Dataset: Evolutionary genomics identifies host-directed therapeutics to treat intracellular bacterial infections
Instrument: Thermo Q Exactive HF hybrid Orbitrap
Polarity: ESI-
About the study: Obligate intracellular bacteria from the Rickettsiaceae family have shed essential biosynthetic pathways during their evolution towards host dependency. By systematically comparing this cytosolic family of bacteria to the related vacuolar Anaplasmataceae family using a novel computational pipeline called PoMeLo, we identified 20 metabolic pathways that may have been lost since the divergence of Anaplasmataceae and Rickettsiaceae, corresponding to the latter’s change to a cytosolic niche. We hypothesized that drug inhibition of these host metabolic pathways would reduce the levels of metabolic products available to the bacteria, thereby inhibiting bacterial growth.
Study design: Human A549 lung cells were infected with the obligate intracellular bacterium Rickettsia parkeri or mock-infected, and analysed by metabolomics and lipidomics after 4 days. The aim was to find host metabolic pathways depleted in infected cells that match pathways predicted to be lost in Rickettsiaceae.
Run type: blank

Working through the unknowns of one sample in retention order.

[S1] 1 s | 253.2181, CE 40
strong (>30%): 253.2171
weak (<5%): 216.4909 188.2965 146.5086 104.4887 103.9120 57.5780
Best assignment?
Ion formula probably C16H29O2-. A better scan would help confirm this.

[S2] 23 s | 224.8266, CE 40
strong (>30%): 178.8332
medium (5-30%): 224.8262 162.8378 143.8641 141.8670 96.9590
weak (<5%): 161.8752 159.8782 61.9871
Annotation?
Reads as inorganic or metal-containing ion. (p = 0.80)

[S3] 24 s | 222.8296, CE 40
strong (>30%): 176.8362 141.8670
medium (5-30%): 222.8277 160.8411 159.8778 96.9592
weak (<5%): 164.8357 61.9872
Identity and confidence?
Reads as inorganic or metal-containing ion. (p = 0.80)

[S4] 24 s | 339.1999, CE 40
strong (>30%): 339.2000 [precursor] 183.0113 [C8H7O3S-]
weak (<5%): 207.1424 184.0196 96.9588
Which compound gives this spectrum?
Ion formula probably C19H31O3S-. (p = 0.74).
Chance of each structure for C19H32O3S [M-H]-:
4-tridecan-3-ylbenzenesulfonic acid, CCCCCCCCCCC(CC)c1ccc(S(=O)(=O)O)cc1, p=12%
4-(5-methyldodecan-3-yl)benzenesulfonic acid, CCCCCCCC(C)CC(CC)c1ccc(S(=O)(=O)O)cc1, p=5%
4-tridecylbenzenesulfonic acid, CCCCCCCCCCCCCc1ccc(S(=O)(=O)O)cc1, p=4%
4-(6-methyldodecan-3-yl)benzenesulfonic acid, CCCCCCC(C)CCC(CC)c1ccc(S(=O)(=O)O)cc1, p=3%
not listed, p=76%

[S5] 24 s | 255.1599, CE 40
strong (>30%): 255.1605 [precursor] 211.1694 [C13H23O2- (CO2 lost)]
medium (5-30%): 211.1904 211.1334 [C12H19O3- (C2H4O lost)] 184.0017 167.1434 [C11H19O- (C3H4O3 lost)] 151.1117 96.9590 79.9561 59.0127
weak (<5%): 183.1387 [C11H19O2- (C3H4O2 lost)] 183.0244 167.1086 [C10H15O2- (C4H8O2 lost)] 118.0243 104.1170
What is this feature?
Ion formula probably C14H23O4-. A better scan would help confirm this. (p = 0.70) The spectrum may be mixed.

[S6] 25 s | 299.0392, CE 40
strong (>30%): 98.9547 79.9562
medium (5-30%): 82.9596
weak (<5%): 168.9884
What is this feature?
Reads as inorganic or metal-containing ion. (p = 0.80)

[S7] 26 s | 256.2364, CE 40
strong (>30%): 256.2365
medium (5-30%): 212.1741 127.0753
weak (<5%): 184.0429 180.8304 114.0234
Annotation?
Ion formula probably C16H31O2-. The selected precursor is its M+1 isotope peak.

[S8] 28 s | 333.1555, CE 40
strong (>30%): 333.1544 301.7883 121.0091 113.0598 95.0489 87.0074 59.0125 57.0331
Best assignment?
Ion formula probably C15H25O8-. The call may need more than this one scan.
